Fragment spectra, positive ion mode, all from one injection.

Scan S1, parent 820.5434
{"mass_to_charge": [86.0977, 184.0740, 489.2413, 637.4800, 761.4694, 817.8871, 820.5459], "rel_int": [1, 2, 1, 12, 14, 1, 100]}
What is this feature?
Likely formula C44H80NO9P ([M+Na]+, ion C44H80NNaO9P+). Class: Glycerophospholipids. A better scan would help confirm this. RT 5.6 min.
Annotated peaks: 820.5459 C44H80NNaO9P+ (precursor); 761.4694 C41H71NaO9P+

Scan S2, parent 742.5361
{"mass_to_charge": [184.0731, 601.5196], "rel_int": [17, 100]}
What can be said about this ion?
Tentative composition C41H77NO8P+. A better scan would help confirm this. RT 6.6 min.
Annotated peaks: 601.5196 C39H69O4+; 184.0731 C5H15NO4P+

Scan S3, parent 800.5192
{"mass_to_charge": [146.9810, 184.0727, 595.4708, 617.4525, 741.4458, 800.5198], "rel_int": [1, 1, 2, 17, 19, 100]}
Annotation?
Tentatively the lipid PC 36:6 (C44H76NO8P, [M+Na]+). RT 5.5 min.
Annotated peaks: 800.5198 C44H76NNaO8P+ (precursor); 741.4458 C41H67NaO8P+; 146.9810 C2H5NaO4P+

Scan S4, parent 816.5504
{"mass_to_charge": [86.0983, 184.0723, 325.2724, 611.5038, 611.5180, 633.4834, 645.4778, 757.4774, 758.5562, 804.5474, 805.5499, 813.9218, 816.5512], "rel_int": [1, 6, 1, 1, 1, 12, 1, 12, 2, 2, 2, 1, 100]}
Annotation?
Likely formula C45H80NO8P ([M+Na]+, ion C45H80NNaO8P+). Class: Glycerophospholipids. RT 6.1 min.
Annotated peaks: 816.5512 C45H80NNaO8P+ (precursor); 757.4774 C42H71NaO8P+

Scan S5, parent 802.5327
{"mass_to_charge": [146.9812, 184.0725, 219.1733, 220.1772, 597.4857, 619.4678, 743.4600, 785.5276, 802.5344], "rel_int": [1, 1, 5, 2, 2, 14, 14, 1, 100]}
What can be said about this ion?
Likely the lipid PC 36:5 (C44H78NO8P, [M+Na]+). RT 5.6 min.
Annotated peaks: 802.5344 C44H78NNaO8P+ (precursor); 743.4600 C41H69NaO8P+; 219.1733 C15H23O+; 146.9812 C2H5NaO4P+

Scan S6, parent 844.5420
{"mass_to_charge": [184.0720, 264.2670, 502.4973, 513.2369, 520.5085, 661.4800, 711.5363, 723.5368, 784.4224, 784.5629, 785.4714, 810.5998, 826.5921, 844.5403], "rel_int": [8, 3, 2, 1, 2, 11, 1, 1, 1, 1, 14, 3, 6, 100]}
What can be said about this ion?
Likely the lipid PC 38:6;O (C46H80NO9P, [M+Na]+). RT 5.5 min.
Annotated peaks: 844.5403 C46H80NNaO9P+ (precursor); 785.4714 C43H71NaO9P+; 513.2369 C27H39NaO6P+

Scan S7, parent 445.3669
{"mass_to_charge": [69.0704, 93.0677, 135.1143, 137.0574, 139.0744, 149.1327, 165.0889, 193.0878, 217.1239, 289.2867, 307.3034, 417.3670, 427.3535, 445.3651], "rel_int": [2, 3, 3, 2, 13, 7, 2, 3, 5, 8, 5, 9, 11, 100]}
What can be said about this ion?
The ion is C29H49O3+. A better scan would help confirm this. RT 5.1 min.

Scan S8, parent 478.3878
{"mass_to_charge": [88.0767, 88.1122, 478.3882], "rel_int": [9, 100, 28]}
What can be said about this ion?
Tentative composition C29H52NO4+. Class: Steroids and steroid derivatives. RT 5.1 min.
Annotated peaks: 478.3882 C29H52NO4+ (precursor); 88.1122 C5H14N+

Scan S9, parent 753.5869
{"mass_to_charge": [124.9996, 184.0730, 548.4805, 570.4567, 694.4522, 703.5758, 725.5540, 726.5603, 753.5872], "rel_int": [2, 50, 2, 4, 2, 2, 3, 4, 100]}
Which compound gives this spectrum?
Likely formula C43H81N2O6P ([M+H]+, ion C43H82N2O6P+). RT 5.9 min.
Annotated peaks: 753.5872 C43H82N2O6P+ (precursor); 725.5540 C41H78N2O6P+; 703.5758 C39H80N2O6P+; 184.0730 C5H15NO4P+

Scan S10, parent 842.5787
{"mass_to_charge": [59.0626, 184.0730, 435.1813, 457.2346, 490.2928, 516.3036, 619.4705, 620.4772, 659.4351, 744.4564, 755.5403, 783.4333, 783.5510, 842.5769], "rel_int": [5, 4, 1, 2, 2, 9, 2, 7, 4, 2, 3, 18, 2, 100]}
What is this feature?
Tentative composition C50H76N5O6+. This ion alone may not settle the call. RT 5.8 min.
Annotated peaks: 842.5769 C50H76N5O6+ (precursor); 659.4351 C39H57N5O4+•; 516.3036 C28H42N3O6+

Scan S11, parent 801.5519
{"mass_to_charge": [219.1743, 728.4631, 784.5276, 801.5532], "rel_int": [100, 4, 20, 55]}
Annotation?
[M+NH4]+ of C48H69N3O6; best candidate, uncertain: Irganox 3114, CC(C)(C)c1cc(Cn2c(=O)n(Cc3cc(C(C)(C)C)c(O)c(C(C)(C)C)c3)c(=O)n(Cc3cc(C(C)(C)C)c(O)c(C(C)(C)C)c3)c2=O)cc(C(C)(C)C)c1O. Class: Benzene and substituted derivatives. RT 5.7 min.
Annotated peaks: 801.5532 C48H73N4O6+ (precursor); 784.5276 C48H70N3O6+; 219.1743 C15H23O+
Chance of each structure for C48H69N3O6 [M+NH4]+: 0.65 Irganox 3114, CC(C)(C)c1cc(Cn2c(=O)n(Cc3cc(C(C)(C)C)c(O)c(C(C)(C)C)c3)c(=O)n(Cc3cc(C(C)(C)C)c(O)c(C(C)(C)C)c3)c2=O)cc(C(C)(C)C)c1O; 0.35 none of these

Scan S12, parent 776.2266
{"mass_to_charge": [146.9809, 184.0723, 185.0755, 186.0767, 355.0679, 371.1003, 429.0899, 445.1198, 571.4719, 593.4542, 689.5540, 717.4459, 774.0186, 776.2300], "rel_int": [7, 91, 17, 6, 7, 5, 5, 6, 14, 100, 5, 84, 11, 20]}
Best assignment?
Reads as siloxane background ion. A better scan would help confirm this. RT 5.6 min.

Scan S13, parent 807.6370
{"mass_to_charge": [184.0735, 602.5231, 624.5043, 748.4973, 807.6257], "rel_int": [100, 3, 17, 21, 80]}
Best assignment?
Tentatively the lipid SM 42:5;O2 (C47H87N2O6P, [M+H]+). RT 6.6 min.
Annotated peaks: 184.0735 C5H15NO4P+

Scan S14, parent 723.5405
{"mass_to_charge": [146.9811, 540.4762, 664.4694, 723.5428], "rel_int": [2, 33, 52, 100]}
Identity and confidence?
Tentatively the lipid SM 34:2;O2 (C39H77N2O6P, [M+Na]+). RT 5.4 min.
Annotated peaks: 723.5428 C39H77N2NaO6P+ (precursor); 664.4694 C36H68NNaO6P+

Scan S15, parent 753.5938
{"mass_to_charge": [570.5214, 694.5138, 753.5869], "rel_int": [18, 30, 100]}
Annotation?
Likely the lipid SM 36:1;O2 (C41H83N2O6P, [M+Na]+). RT 6.6 min.
Annotated peaks: 753.5869 C41H83N2NaO6P+ (precursor); 694.5138 C38H74NNaO6P+

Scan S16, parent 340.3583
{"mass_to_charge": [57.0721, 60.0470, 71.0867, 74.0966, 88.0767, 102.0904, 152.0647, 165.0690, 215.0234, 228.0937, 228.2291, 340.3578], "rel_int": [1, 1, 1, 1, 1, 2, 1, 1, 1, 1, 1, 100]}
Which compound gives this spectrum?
The ion is C22H46NO+. RT 5.2 min.

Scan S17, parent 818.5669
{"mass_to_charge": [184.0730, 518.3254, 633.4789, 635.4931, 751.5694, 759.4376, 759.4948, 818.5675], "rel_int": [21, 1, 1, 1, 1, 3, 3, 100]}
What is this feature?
Tentative composition C45H82NNaO8P+. RT 6.1 min.
Annotated peaks: 818.5675 C45H82NNaO8P+ (precursor); 759.4948 C42H73NaO8P+; 518.3254 C26H49NO7P+

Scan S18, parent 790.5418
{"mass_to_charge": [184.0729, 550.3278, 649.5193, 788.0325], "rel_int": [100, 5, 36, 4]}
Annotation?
Tentative composition C45H77NO8P+. Class: Glycerophospholipids. RT 6.5 min.
Annotated peaks: 649.5193 C43H69O4+; 550.3278 C30H49NO6P+; 184.0729 C5H15NO4P+

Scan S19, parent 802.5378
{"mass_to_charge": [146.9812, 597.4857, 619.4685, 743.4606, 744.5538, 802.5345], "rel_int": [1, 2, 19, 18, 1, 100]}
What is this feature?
Likely the lipid PC 36:5 (C44H78NO8P, [M+Na]+). RT 6.0 min.
Annotated peaks: 802.5345 C44H78NNaO8P+ (precursor); 743.4606 C41H69NaO8P+; 146.9812 C2H5NaO4P+

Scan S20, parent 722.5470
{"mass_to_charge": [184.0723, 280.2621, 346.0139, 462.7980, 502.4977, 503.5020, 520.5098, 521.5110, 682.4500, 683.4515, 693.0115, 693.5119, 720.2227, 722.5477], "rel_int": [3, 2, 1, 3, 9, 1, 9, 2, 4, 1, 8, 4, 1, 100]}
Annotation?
Tentative composition C40H78NNaO6P+. This ion alone may not settle the call. RT 5.9 min.

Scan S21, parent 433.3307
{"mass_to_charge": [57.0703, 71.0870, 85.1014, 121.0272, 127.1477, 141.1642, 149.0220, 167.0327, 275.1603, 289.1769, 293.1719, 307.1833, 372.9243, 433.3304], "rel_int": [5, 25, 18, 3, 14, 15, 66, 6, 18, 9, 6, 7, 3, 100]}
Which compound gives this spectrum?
Tentative composition C27H45O4+. The call may need more than this one scan. RT 5.1 min.

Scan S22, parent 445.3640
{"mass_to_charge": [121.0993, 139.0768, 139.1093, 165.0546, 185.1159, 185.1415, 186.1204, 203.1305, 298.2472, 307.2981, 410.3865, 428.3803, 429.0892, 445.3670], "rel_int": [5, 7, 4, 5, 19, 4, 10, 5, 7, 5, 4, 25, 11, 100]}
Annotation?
Reads as siloxane background ion. A better scan would help confirm this. RT 5.6 min.

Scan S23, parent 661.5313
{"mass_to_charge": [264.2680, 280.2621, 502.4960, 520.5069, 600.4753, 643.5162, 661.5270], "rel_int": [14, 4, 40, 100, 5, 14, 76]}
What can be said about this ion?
Likely the lipid PE-Cer 34:1;O2 (C36H73N2O6P, [M+H]+). RT 6.0 min.
Annotated peaks: 661.5270 C36H74N2O6P+ (precursor); 643.5162 C36H72N2O5P+; 600.4753 C34H67NO5P+; 520.5069 C34H66NO2+; 502.4960 C34H64NO+; 264.2680 C18H34N+

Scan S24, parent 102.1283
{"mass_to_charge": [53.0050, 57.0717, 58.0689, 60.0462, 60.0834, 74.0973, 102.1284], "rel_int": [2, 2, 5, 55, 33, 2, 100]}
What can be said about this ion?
Tentative composition C6H16N+. RT 5.1 min.

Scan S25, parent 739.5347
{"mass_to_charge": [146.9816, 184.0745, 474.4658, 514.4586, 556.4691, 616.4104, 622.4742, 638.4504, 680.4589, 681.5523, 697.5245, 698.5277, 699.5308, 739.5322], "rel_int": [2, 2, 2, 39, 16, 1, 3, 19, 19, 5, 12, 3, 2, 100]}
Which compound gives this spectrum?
Likely the lipid SM 34:2;O3 (C39H77N2O7P, [M+Na]+). A better scan would help confirm this. RT 5.2 min.
Annotated peaks: 739.5322 C39H77N2NaO7P+ (precursor); 697.5245 C37H75N2NaO6P+; 680.4589 C36H68NNaO7P+; 184.0745 C12H10NO+; 146.9816 C2H5NaO4P+

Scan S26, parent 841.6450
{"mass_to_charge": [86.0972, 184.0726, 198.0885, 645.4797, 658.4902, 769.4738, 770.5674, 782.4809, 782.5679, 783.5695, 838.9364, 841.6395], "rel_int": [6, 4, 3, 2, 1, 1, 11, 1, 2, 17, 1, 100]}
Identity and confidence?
Precursor loses C3H9N to 782.5679. Fragments with one fitting formula: 86.0972 C5H12N+. RT 6.0 min.

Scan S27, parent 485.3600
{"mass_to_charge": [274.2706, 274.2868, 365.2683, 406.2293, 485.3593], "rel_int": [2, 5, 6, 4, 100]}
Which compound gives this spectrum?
Tentative composition C29H50NaO4+. This ion alone may not settle the call. RT 5.1 min.

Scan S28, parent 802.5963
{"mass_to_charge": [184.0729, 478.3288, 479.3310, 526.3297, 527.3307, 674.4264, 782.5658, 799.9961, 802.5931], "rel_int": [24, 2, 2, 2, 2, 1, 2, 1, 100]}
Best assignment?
Likely the lipid PC 36:2;O (C44H84NO9P, [M+H]+). A better scan would help confirm this. RT 6.3 min.
Annotated peaks: 802.5931 C44H85NO9P+ (precursor); 527.3307 C25H52O9P+; 478.3288 C24H49NO6P+; 184.0729 C5H15NO4P+

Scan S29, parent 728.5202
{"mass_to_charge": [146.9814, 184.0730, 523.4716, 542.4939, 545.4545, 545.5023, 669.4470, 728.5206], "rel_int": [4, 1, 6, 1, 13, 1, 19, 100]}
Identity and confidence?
Likely formula C38H76NO8P ([M+Na]+, ion C38H76NNaO8P+). Class: Glycerophospholipids. RT 6.1 min.
Annotated peaks: 728.5206 C38H76NNaO8P+ (precursor); 669.4470 C35H67NaO8P+; 146.9814 C2H5NaO4P+

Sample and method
Organism: Homo sapiens
Preparation in this study: Serum lipid extraction.
Material: serum
Clinical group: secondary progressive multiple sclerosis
Method: LC-QTOF positive mode
Project: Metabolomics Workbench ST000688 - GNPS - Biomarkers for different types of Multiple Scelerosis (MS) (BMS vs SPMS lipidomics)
Tags: Metabolomics Workbench, ST000688, MS analysis
